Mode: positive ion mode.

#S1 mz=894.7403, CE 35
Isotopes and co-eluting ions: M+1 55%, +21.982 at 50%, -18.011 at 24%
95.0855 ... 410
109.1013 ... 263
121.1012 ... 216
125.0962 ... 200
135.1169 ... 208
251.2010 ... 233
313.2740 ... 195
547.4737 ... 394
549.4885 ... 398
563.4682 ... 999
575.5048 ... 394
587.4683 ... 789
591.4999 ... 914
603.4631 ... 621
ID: By mass alone: 135.1169 C10H15+, 125.0962 C8H13O+, 121.1012 C9H13+, 109.1013 C8H13+, 95.0855 C7H11+. It comes off at 508 s.

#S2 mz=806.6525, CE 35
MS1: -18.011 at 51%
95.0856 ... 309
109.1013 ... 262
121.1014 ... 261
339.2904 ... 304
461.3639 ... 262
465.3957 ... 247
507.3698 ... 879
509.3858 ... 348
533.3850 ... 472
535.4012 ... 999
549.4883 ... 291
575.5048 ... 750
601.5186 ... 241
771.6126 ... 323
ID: Precursor loses H2O + NH3 to 771.6126. Tentative composition C48H88NO8+. Confidence 0.85. It comes off at 506 s.

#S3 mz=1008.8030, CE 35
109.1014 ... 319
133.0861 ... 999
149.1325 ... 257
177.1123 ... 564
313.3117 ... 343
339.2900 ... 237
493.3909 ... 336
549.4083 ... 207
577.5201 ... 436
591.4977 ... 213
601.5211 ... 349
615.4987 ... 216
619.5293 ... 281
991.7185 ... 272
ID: By mass alone: 149.1325 C11H17+, 109.1014 C8H13+. The spectrum may be mixed. It comes off at 506 s.

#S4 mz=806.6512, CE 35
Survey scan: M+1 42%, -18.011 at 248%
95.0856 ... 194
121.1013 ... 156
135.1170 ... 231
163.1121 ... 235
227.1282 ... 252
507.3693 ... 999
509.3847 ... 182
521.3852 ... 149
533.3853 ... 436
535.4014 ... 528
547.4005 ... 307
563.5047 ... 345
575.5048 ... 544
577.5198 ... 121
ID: Tentative composition C48H88NO8+. It comes off at 509 s.

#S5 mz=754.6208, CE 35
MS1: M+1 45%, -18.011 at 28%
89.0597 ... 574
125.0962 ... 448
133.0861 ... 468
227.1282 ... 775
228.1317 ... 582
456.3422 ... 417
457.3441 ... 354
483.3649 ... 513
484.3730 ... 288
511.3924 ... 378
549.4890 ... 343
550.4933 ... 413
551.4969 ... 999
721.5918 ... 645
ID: Composition C44H84NO8+; not identified further. A better scan would help confirm this. It comes off at 503 s.

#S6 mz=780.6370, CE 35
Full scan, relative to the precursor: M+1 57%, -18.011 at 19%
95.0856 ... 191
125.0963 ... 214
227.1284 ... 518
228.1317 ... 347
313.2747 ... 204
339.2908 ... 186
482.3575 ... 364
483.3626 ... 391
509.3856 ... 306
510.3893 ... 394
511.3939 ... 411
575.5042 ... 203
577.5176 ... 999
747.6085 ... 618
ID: Tentative composition C46H86NO8+. It comes off at 507 s.

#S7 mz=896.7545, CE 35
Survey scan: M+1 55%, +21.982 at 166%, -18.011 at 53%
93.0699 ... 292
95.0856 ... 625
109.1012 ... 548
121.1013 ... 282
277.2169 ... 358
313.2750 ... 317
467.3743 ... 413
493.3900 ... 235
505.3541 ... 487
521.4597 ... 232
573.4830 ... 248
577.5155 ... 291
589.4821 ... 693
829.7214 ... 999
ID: By mass alone: 121.1013 C9H13+, 109.1012 C8H13+, 95.0856 C7H11+, 93.0699 C7H9+. It comes off at 503 s.

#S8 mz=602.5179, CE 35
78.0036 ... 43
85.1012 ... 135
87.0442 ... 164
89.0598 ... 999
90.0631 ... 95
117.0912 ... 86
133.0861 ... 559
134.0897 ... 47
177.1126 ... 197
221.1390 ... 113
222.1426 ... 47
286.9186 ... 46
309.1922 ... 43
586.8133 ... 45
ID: By mass alone: 117.0912 C6H13O2+, 89.0598 C4H9O2+, 87.0442 C4H7O2+, 85.1012 C6H13+. It comes off at 505 s.

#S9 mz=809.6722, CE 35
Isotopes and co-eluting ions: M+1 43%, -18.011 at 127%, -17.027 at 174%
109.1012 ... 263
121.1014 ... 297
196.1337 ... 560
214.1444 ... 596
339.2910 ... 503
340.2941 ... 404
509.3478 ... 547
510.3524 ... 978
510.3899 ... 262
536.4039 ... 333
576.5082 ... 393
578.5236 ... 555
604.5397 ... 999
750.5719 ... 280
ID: Tentative composition C48H90NO8+. What was isolated is the M+1 isotope of that ion. It comes off at 504 s.

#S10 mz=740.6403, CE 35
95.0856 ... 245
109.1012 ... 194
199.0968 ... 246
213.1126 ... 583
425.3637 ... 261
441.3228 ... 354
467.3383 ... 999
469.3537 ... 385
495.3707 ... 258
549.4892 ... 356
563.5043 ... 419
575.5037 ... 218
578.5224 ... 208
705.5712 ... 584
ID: Tentative composition C44H86NO7+. A better scan would help confirm this. Confidence 0.62. It comes off at 508 s.

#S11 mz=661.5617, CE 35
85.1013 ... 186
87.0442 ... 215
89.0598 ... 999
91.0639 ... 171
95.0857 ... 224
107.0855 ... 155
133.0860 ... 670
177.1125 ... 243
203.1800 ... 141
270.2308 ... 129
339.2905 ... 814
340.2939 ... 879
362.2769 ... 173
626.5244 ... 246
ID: Precursor loses H2O + NH3 to 626.5244. Tentative composition C41H74NO5+. It comes off at 507 s.

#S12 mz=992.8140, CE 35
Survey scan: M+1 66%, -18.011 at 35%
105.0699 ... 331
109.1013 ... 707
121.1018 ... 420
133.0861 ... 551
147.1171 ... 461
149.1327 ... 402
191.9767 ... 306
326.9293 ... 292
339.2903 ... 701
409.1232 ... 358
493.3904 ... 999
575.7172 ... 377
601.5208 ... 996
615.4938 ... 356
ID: By mass alone: 149.1327 C11H17+, 147.1171 C11H15+, 121.1018 C9H13+, 109.1013 C8H13+, 105.0699 C8H9+. It comes off at 508 s.

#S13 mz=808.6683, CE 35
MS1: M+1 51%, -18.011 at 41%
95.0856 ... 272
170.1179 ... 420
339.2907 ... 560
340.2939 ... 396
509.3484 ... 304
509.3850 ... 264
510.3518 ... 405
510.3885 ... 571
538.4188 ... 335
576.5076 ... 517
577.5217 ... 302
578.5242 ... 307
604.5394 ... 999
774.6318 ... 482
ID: Tentative composition C48H90NO8+. It comes off at 507 s.

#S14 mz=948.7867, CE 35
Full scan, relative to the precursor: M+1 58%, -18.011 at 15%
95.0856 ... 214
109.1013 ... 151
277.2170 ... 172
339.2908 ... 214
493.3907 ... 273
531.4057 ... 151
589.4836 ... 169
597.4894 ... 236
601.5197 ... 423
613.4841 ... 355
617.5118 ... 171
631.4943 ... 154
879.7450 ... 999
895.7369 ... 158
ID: Tentative composition C57H106NO9+. Confidence 0.69. It comes off at 508 s.

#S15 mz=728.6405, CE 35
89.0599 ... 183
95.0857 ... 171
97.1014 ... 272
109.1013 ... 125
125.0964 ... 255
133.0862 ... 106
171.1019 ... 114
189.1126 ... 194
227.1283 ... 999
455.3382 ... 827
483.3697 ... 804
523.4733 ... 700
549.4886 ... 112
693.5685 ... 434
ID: Tentative composition C43H86NO7+. The spectrum may be mixed. It comes off at 502 s.

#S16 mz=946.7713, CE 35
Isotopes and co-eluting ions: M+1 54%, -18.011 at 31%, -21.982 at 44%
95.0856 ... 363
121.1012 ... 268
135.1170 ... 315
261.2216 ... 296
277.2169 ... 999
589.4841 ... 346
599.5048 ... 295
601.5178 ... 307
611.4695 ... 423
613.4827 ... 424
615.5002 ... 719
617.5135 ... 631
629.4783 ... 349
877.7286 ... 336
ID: Tentative composition C57H104NO9+. It comes off at 506 s.

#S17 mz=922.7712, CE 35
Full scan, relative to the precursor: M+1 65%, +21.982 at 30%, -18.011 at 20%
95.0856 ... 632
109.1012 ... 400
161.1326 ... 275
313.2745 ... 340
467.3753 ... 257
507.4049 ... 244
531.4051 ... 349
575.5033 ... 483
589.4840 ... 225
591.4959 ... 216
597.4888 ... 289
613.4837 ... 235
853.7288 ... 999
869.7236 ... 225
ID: Tentative composition C55H104NO9+. Confidence 0.55. It comes off at 508 s.

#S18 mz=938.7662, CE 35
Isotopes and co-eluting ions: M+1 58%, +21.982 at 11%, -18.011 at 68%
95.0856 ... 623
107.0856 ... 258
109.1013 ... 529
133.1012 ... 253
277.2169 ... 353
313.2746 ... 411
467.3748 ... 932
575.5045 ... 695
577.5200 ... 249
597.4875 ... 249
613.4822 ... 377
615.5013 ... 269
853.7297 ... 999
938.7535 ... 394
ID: By mass alone: 109.1013 C8H13+, 107.0856 C8H11+, 95.0856 C7H11+. It comes off at 509 s.

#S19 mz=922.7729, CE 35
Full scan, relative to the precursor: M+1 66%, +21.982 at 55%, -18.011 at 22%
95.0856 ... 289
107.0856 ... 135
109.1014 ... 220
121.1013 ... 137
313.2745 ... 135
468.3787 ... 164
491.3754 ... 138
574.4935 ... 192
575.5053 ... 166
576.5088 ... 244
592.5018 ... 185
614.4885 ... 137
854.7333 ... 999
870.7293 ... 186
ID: Tentative composition C55H104NO9+. This ion alone may not settle the call. It comes off at 505 s.

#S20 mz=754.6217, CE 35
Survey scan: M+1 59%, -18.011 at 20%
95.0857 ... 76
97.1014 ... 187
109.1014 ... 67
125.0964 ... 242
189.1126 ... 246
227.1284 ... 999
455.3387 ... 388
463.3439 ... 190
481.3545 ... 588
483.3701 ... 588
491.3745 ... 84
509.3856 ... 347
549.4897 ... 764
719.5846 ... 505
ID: Precursor loses H2O + NH3 to 719.5846. Tentative composition C44H84NO8+. It comes off at 507 s.

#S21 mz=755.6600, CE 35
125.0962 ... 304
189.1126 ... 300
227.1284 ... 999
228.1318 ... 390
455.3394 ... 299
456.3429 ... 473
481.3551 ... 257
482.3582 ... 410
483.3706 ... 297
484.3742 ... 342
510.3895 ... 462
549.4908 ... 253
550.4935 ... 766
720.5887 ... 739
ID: By mass alone: 125.0962 C8H13O+. The spectrum may be mixed. It comes off at 504 s.

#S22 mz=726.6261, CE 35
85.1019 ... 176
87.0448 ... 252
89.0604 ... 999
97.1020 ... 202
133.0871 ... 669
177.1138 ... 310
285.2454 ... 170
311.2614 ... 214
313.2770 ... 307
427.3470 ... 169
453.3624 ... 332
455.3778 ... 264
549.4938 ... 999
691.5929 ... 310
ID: Tentative composition C43H84NO7+. The spectrum may be mixed. It comes off at 506 s.

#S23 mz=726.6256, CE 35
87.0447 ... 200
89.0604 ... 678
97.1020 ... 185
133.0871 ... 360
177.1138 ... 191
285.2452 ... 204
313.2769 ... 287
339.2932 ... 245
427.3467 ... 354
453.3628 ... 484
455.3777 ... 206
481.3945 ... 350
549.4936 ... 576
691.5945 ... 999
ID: Tentative composition C43H84NO7+. The spectrum may be mixed. It comes off at 509 s.

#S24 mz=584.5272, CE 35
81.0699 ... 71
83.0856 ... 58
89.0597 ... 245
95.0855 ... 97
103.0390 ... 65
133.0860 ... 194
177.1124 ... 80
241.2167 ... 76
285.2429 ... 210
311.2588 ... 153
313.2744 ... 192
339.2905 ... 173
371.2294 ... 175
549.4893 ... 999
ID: Precursor loses H2O + NH3 to 549.4893. Ion C35H70NO5+, likely [M+NH4]+ of C35H66O5; structure open. Likely class: Glycerolipids. A better scan would help confirm this. Confidence 0.93. The spectrum may be mixed. It comes off at 503 s.

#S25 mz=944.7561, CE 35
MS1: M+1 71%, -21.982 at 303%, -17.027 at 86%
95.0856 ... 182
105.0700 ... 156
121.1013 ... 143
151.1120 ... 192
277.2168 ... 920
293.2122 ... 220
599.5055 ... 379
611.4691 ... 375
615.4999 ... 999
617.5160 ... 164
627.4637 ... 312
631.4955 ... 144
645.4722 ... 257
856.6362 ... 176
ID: Ion C57H102NO9+, likely [M+NH4]+ of C57H98O9; structure open. Confidence 0.85. It comes off at 508 s.

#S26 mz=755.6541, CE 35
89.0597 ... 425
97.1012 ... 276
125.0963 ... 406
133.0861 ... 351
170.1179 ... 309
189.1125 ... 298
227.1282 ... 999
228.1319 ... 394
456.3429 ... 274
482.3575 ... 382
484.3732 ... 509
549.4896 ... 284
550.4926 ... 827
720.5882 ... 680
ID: By mass alone: 170.1179 C9H16NO2+, 125.0963 C8H13O+, 97.1012 C7H13+, 89.0597 C4H9O2+. The spectrum may be mixed. It comes off at 508 s.

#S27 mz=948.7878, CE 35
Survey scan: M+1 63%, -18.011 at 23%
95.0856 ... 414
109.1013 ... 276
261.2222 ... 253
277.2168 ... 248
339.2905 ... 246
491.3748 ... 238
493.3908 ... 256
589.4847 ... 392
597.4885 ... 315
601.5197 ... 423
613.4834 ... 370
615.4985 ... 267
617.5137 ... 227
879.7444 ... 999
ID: Tentative composition C57H106NO9+. Confidence 0.69. It comes off at 505 s.

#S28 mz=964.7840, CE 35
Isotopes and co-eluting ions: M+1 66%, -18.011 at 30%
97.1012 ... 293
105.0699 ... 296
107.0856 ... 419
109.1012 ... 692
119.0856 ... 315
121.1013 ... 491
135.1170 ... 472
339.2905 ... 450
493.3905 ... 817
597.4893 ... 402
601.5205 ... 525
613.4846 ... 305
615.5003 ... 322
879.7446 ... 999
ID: By mass alone: 135.1170 C10H15+, 121.1013 C9H13+, 119.0856 C9H11+, 109.1012 C8H13+, 107.0856 C8H11+, 105.0699 C8H9+, 97.1012 C7H13+. It comes off at 507 s.

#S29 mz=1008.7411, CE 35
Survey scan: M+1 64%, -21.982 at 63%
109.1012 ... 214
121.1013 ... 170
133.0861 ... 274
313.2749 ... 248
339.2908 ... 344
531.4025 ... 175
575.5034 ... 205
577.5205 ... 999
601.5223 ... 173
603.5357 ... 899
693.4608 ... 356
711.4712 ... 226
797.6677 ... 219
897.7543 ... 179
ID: By mass alone: 121.1013 C9H13+, 109.1012 C8H13+. It comes off at 504 s.

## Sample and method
Species: Homo sapiens
Instrument: Obitrap ID-X Tribrid
Material: tibial bone
Decomposition stage: Fresh
Method: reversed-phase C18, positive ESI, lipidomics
Time: 2-10 days (fresh, pre-placement)
Clinical group: deceased body donor
Data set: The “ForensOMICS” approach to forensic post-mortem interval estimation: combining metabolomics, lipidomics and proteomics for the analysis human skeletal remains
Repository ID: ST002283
